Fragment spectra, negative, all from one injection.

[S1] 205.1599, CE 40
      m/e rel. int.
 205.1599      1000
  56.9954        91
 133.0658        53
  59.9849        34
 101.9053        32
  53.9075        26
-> Best ion formula, uncertain: C14H21O-. RT 1408 s.

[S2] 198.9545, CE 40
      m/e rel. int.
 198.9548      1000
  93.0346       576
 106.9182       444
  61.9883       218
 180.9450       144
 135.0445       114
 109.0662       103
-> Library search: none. No confident formula. The spectrum may be mixed. RT 1408 s.

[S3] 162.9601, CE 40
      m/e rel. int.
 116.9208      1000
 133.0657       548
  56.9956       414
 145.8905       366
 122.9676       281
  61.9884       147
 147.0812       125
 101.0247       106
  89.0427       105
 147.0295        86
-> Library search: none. No confident formula. The spectrum may be mixed. RT 1409 s.

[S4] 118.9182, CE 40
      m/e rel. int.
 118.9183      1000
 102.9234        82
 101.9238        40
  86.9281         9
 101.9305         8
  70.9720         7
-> Likely inorganic or metal-containing ion. A better scan would help confirm this. RT 1409 s.

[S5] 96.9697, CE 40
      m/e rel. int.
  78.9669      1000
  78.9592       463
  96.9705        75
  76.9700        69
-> Likely inorganic or metal-containing ion. RT 1409 s.

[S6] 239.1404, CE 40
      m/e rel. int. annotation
 239.1406      1000 C12H19N2O3- precursor
 126.0925       639 C7H12NO- loss of C5H7NO2
 223.0281       225
  85.0661       135 C5H9O- loss of C7H10N2O2
 116.9288        96
 194.9064        91
  61.9884        50
 142.9251        41
 115.9209        39
-> Best ion formula, uncertain: C12H19N2O3-. RT 1409 s.

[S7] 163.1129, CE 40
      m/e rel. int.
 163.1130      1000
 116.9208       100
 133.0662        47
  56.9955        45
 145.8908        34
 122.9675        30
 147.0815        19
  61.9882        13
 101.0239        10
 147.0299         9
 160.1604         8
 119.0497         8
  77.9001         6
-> Ion formula C11H15O-; adduct and structure open. RT 1410 s.

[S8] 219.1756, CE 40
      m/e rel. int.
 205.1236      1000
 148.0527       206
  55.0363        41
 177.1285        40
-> Best ion formula, uncertain: C15H23O-. Some main peaks are unassigned, so the spectrum may be mixed. RT 1410 s.

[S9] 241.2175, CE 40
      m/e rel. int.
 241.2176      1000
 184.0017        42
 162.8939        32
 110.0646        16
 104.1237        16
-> Best ion formula, uncertain: C15H29O2-. RT 1411 s.

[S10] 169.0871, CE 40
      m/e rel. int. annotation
 125.0971      1000 C8H13O- loss of CO2
  71.0141       146 C3H3O2- loss of C6H10O
 104.0857        79
  71.0492        76
 124.8435        74
 109.0771        73
  65.9586        72
-> Likely formula C9H14O3 ([M-H]-, ion C9H13O3-). A better scan would help confirm this. The spectrum may be mixed. RT 1411 s.

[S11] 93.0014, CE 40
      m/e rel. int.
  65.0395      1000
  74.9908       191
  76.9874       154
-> Best ion formula, uncertain: C2H5O2S-. This ion alone may not settle the call. The spectrum may be mixed. RT 1412 s.

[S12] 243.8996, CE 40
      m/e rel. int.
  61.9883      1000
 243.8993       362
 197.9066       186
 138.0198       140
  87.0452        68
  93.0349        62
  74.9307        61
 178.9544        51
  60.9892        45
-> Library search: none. No confident formula. RT 1412 s.

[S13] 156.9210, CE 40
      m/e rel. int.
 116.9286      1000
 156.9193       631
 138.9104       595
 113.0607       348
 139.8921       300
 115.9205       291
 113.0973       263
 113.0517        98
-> Likely inorganic or metal-containing ion. The spectrum may be mixed. RT 1412 s.

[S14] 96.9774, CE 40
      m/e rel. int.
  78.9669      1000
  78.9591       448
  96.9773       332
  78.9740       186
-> Likely inorganic or metal-containing ion. The spectrum may be mixed. RT 1413 s.

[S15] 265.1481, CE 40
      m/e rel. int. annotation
  96.9601      1000 HO4S- loss of C12H24
 265.1476       945 C12H25O4S- precursor
 179.0529        45
-> Likely formula C12H26O4S ([M-H]-, ion C12H25O4S-). Likely class: Organic sulfuric acids and derivatives. RT 1413 s.
Chance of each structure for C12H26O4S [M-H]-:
- Dodecyl sulfate, CCCCCCCCCCCCOS(=O)(=O)O 30%
- dodecan-5-yl hydrogen sulfate, CCCCCCCC(CCCC)OS(=O)(=O)O 3%
- something else 67%

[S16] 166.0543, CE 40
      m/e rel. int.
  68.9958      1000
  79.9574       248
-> Best ion formula, uncertain: C5H12NO3S-. A better scan would help confirm this. Some main peaks are unassigned, so the spectrum may be mixed. RT 1413 s.

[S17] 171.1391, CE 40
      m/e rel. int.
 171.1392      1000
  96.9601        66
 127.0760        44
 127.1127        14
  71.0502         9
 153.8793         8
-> Likely formula C10H20O2 ([M-H]-, ion C10H19O2-). RT 1414 s.

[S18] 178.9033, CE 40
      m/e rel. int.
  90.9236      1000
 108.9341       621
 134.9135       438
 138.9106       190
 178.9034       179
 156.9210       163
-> Likely inorganic or metal-containing ion. RT 1414 s.

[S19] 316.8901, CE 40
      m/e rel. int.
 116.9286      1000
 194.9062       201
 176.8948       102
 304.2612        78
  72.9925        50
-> Likely inorganic or metal-containing ion. A better scan would help confirm this. RT 1414 s.

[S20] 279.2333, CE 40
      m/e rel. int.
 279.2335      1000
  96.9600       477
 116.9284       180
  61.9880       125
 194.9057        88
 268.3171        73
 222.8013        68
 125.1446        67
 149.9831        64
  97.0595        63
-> Best ion formula, uncertain: C18H31O2-. RT 1414 s.

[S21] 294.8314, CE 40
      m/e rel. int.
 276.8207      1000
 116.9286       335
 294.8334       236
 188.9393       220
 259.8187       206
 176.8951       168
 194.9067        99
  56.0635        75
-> Likely inorganic or metal-containing ion. RT 1415 s.

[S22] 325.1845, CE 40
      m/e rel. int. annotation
 325.1853      1000 C18H29O3S- precursor
 183.0121       382 C8H7O3S- loss of C10H22
 197.0288        86 C9H9O3S- loss of C9H20
 184.0200        41 C8H8O3S-•
 232.1153        25
  52.9529        24
 322.9296        24
 138.0661        22
-> Tentatively 4-dodecan-6-ylbenzenesulfonic acid, CCCCCCC(CCCCC)c1ccc(S(=O)(=O)O)cc1 or a related isomer (C18H30O3S, [M-H]-). Likely class: Benzene and substituted derivatives. RT 1416 s.
Chance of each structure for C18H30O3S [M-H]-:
- 4-dodecan-3-ylbenzenesulfonic acid, CCCCCCCCCC(CC)c1ccc(S(=O)(=O)O)cc1 30%
- 4-dodecan-2-ylbenzenesulfonic acid, CCCCCCCCCCC(C)c1ccc(S(=O)(=O)O)cc1 9%
- 4-dodecan-6-ylbenzenesulfonic acid, CCCCCCC(CCCCC)c1ccc(S(=O)(=O)O)cc1 3%
- 4-(4,6,8-trimethylnonan-3-yl)benzenesulfonic acid, CCC(c1ccc(S(=O)(=O)O)cc1)C(C)CC(C)CC(C)C 3%
- something else 55%

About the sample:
MS platform: Thermo Q Exactive HF-X Orbitrap
Sample: run type: pooled QC; method: negative ion data-dependent MS/MS; chromatography: HILIC; SeQuant ZIC- pHILIC (150 x 2.1mm,5um); material: Blood (serum)
Title: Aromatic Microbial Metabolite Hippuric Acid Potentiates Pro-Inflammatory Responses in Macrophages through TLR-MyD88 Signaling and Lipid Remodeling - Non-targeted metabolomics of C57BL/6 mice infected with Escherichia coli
